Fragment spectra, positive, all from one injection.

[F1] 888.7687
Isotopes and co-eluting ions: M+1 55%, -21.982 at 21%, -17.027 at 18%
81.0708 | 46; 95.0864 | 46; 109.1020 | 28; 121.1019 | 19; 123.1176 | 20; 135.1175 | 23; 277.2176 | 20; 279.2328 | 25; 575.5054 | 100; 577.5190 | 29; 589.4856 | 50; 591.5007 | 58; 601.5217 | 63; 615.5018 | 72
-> Ion formula C55H102NO7+; adduct and structure open. Likely class: Glycerolipids. RT 15.3 min. CE 25.
Peak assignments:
- m/z 615.5018 C39H67O5+
- m/z 601.5217 C39H69O4+
- m/z 589.4856 C37H65O5+
- m/z 277.2176 C18H29O2+
- m/z 135.1175 C10H15+
- m/z 123.1176 C9H15+
- m/z 109.1020 C8H13+
- m/z 95.0864 C7H11+
- m/z 81.0708 C6H9+

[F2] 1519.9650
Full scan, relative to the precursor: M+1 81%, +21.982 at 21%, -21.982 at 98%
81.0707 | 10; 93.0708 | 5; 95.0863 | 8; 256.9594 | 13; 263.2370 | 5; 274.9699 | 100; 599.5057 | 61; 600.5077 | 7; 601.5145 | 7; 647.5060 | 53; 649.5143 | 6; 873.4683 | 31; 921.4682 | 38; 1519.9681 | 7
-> Likely the lipid CL 76:12 (C85H142O17P2, [M+Na]+). Some main peaks are unassigned, so the spectrum may be mixed. RT 15.2 min. CE 25.

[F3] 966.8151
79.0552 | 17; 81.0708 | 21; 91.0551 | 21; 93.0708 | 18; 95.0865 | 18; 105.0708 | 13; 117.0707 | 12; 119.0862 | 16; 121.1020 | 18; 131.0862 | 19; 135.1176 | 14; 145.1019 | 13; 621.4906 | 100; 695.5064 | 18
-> Low-mass fragments fit 145.1019 C11H13+, 135.1176 C10H15+, 131.0862 C10H11+, 119.0862 C9H11+, 117.0707 C9H9+, 105.0708 C8H9+, 95.0865 C7H11+, 93.0708 C7H9+, 91.0551 C7H7+, 81.0708 C6H9+, 79.0552 C6H7+. Often a marker: 91.0551 (benzyl or tropylium); isomers are possible. No formula scored well. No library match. The spectrum may be mixed. RT 15.5 min. CE 25.

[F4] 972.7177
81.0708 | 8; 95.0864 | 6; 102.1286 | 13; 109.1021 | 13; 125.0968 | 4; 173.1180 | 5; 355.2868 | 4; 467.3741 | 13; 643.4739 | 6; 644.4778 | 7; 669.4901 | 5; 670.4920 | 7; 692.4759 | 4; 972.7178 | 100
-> Ion formula C63H96NaO6+; adduct and structure open. Likely class: Glycerolipids. What was isolated is the M+1 isotope of that ion. The spectrum may be mixed. RT 15.3 min. CE 25.

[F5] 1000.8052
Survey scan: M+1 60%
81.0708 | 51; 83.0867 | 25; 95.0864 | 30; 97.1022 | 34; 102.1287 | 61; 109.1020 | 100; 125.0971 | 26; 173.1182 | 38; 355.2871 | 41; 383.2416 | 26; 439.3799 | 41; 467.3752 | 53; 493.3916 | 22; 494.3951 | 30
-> Low-mass fragments fit 125.0971 C8H13O+, 109.1020 C8H13+, 102.1287 C6H16N+, 97.1022 C7H13+, 95.0864 C7H11+, 83.0867 C6H11+, 81.0708 C6H9+. No formula scored well. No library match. RT 15.2 min. CE 25.

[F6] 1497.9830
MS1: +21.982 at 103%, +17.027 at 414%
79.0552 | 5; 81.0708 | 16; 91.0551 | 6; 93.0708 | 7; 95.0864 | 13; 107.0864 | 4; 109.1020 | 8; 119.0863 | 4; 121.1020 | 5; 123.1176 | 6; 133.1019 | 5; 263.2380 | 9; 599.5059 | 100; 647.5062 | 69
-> Ion formula C85H143O17P2+; adduct and structure open. Some main peaks are unassigned, so the spectrum may be mixed. RT 15.2 min. CE 25.

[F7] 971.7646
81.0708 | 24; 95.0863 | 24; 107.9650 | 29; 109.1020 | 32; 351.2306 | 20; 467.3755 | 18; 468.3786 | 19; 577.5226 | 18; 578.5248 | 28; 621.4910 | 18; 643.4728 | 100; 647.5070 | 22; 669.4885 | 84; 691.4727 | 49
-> Low-mass fragments fit 109.1020 C8H13+, 95.0863 C7H11+, 81.0708 C6H9+. No formula scored well. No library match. The spectrum may be mixed. RT 15.3 min. CE 25.

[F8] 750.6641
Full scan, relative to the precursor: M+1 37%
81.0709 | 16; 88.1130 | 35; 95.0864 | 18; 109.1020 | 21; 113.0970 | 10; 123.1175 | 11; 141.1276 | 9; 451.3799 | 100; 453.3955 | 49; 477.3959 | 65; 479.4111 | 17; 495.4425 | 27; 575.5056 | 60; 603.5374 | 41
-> Ion formula C46H88NO6+; adduct and structure open. RT 15.2 min. CE 25.

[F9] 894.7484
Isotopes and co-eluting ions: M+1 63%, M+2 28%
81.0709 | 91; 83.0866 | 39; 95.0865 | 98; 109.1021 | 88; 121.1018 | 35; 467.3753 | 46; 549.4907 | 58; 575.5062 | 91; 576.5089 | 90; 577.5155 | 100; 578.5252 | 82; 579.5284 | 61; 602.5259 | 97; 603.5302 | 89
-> Best ion formula, uncertain: C57H98NO6+. Likely class: Glycerolipids. What was isolated is the M+2 isotope of that ion. RT 15.4 min. CE 25.

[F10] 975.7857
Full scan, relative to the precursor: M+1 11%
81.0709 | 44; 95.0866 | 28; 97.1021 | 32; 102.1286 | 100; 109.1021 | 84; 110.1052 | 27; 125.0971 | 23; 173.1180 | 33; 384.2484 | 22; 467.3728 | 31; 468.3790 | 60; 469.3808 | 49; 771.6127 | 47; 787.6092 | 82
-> Low-mass fragments fit 125.0971 C8H13O+, 109.1021 C8H13+, 102.1286 C6H16N+, 97.1021 C7H13+, 95.0866 C7H11+, 81.0709 C6H9+. No formula scored well. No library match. RT 15.2 min. CE 25.

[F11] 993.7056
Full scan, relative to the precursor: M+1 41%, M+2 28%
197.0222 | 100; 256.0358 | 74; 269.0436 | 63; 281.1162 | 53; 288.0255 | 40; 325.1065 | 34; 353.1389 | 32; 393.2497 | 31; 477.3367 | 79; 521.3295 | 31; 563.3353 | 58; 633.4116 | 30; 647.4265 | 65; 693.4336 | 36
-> No formula scored well. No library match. RT 15.2 min. CE 25.

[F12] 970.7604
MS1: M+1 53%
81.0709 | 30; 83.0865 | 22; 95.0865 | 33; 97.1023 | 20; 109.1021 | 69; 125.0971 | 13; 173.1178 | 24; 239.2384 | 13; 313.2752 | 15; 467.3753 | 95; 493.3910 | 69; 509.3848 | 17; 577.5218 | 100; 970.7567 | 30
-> Low-mass fragments fit 125.0971 C8H13O+, 109.1021 C8H13+, 97.1023 C7H13+, 95.0865 C7H11+, 83.0865 C6H11+, 81.0709 C6H9+. No formula scored well. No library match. RT 15.2 min. CE 25.

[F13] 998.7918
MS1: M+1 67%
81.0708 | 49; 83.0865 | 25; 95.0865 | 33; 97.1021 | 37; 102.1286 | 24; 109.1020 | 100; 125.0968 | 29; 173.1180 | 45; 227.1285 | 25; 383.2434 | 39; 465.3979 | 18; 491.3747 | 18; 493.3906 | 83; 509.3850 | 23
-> Low-mass fragments fit 109.1020 C8H13+, 102.1286 C6H16N+, 97.1021 C7H13+, 95.0865 C7H11+, 83.0865 C6H11+, 81.0708 C6H9+. No formula scored well. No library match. RT 15.2 min. CE 25.

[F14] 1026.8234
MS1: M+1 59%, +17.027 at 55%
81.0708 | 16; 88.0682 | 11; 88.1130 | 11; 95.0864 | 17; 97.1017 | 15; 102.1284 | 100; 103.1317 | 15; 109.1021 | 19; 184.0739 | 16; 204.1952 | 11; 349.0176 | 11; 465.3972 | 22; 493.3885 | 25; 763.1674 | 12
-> Low-mass fragments fit 109.1021 C8H13+, 102.1284 C6H16N+, 97.1017 C7H13+, 95.0864 C7H11+, 88.1130 C5H14N+, 81.0708 C6H9+. No formula scored well. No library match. RT 15.3 min. CE 25.

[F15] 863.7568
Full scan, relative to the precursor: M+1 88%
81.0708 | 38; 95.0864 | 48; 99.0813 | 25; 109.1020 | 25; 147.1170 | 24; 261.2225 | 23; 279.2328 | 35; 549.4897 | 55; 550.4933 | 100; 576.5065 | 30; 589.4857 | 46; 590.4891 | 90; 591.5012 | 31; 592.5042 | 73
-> Ion formula C53H100NO7+; adduct and structure open. What was isolated is the M+1 isotope of that ion. RT 15.2 min. CE 25.

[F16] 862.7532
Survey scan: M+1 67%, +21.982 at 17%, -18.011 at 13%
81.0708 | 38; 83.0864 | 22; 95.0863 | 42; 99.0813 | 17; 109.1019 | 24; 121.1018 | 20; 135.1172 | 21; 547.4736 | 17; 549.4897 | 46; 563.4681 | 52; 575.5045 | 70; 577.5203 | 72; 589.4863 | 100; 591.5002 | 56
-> Best ion formula, uncertain: C53H100NO7+. RT 15.1 min. CE 25.

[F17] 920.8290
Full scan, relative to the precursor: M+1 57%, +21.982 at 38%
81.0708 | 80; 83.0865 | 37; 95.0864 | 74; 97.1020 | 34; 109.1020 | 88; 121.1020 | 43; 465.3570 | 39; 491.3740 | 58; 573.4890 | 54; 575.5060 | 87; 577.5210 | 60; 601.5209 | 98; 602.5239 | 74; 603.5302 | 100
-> Low-mass fragments fit 109.1020 C8H13+, 97.1020 C7H13+, 95.0864 C7H11+, 83.0865 C6H11+, 81.0708 C6H9+. No formula scored well. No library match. RT 15.3 min. CE 25.

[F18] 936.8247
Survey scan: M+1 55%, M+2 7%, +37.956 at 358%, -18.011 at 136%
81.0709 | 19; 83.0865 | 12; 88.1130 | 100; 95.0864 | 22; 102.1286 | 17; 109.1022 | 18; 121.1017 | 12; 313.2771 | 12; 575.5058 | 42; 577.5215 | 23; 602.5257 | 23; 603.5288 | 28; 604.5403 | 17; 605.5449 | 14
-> Low-mass fragments fit 109.1022 C8H13+, 102.1286 C6H16N+, 95.0864 C7H11+, 88.1130 C5H14N+, 83.0865 C6H11+, 81.0709 C6H9+. No formula scored well. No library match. RT 15.4 min. CE 25.

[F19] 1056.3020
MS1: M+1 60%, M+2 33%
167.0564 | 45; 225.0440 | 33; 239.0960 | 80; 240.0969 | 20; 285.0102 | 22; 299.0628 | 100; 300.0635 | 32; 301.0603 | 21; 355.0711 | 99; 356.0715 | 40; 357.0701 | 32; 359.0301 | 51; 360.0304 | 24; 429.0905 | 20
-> Reads as siloxane background ion. RT 15.3 min. CE 25.

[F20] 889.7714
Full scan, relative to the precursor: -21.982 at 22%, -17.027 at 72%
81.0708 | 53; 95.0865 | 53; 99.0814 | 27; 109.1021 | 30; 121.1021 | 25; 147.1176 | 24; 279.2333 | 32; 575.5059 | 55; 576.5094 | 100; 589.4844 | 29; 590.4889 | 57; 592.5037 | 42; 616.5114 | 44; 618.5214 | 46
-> Ion formula C55H102NO7+; adduct and structure open. Likely class: Glycerolipids. What was isolated is the M+1 isotope of that ion. RT 15.2 min. CE 25.

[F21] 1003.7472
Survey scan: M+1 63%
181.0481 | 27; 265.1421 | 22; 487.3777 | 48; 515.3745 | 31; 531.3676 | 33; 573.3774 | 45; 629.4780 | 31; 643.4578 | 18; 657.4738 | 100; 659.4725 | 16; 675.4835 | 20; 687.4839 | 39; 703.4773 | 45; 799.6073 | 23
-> No formula scored well. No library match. RT 15.2 min. CE 25.

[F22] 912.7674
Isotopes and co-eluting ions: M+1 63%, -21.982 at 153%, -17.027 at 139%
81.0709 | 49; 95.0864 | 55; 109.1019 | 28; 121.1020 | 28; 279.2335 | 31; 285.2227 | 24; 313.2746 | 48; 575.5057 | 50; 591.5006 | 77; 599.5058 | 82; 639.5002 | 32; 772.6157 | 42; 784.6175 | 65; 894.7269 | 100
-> Ion formula C55H103NNaO7+; adduct and structure open. This ion alone may not settle the call. RT 15.1 min. CE 25.
Peak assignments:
- m/z 772.6157 C45H83NNaO7+ (C10H20 lost)
- m/z 639.5002 C39H68NaO5+
- m/z 599.5058 C37H68NaO4+
- m/z 591.5006 C35H68NaO5+
- m/z 575.5057 C35H68NaO4+
- m/z 285.2227 C20H29O+
- m/z 279.2335 C18H31O2+
- m/z 109.1019 C8H13+
- m/z 95.0864 C7H11+
- m/z 81.0709 C6H9+

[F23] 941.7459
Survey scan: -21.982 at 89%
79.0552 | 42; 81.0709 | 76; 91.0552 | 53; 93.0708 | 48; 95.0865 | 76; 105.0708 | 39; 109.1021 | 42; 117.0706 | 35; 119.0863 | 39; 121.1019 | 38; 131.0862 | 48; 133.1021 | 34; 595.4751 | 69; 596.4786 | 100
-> Ion formula C61H98NO6+; adduct and structure open. Likely class: Glycerolipids. What was isolated is the M+1 isotope of that ion. RT 15.4 min. CE 25.

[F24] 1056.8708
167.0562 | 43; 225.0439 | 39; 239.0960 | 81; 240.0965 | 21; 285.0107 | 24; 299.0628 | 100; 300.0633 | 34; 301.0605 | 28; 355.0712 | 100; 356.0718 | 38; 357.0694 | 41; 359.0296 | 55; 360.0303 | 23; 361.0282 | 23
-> Reads as siloxane background ion. The spectrum may be mixed. RT 15.2 min. CE 25.

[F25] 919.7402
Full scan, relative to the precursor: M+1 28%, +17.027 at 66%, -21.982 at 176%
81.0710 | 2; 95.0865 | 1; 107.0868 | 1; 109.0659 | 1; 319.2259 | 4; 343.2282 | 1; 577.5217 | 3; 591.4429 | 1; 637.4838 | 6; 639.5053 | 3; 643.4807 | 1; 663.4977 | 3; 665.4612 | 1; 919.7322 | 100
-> Low-mass fragments fit 109.0659 C7H9O+, 107.0868 C8H11+, 95.0865 C7H11+, 81.0710 C6H9+. No formula scored well. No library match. RT 15.0 min. CE 25.

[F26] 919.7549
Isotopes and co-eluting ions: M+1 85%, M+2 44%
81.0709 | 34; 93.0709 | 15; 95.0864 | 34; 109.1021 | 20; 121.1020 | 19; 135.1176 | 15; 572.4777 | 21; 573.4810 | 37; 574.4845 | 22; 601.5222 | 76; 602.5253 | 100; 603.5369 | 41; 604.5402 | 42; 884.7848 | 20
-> Low-mass fragments fit 135.1176 C10H15+, 109.1021 C8H13+, 95.0864 C7H11+, 93.0709 C7H9+, 81.0709 C6H9+. No formula scored well. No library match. RT 15.4 min. CE 25.

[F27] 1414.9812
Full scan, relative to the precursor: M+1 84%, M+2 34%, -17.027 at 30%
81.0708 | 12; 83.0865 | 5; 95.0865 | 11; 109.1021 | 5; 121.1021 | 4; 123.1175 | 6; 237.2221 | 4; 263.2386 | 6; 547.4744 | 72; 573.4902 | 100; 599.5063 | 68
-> Best ion formula, uncertain: C77H142NO17P2+. Some main peaks are unassigned, so the spectrum may be mixed. RT 15.3 min. CE 25.

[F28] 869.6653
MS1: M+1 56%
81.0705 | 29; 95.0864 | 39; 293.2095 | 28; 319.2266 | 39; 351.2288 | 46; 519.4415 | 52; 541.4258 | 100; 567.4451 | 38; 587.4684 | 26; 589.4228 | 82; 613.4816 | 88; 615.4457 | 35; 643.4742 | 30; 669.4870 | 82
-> Best ion formula, uncertain: C55H90NaO6+. RT 15.2 min. CE 25.
Peak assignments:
- m/z 643.4742 C41H64NaO4+
- m/z 587.4684 C35H64NaO5+
- m/z 541.4258 C33H58NaO4+
- m/z 519.4415 C31H60NaO4+
- m/z 319.2266 C18H32NaO3+
- m/z 95.0864 C7H11+
- m/z 81.0705 C6H9+

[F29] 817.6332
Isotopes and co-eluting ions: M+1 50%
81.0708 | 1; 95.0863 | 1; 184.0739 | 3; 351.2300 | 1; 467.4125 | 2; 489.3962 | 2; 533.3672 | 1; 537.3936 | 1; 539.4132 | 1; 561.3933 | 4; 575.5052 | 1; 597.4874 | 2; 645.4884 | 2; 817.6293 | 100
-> Low-mass fragments fit 95.0863 C7H11+, 81.0708 C6H9+. No formula scored well. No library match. RT 15.1 min. CE 25.

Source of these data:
Instrument: Thermo Q Exactive Plus Orbitrap
Run type: pooled QC
Method: positive mode, reversed phase C18
This injection: chromatography: Reversed phase; ACQUITY UPLC CSH C18 (100 x 2.1mm,1.7um); material: Liver
Project: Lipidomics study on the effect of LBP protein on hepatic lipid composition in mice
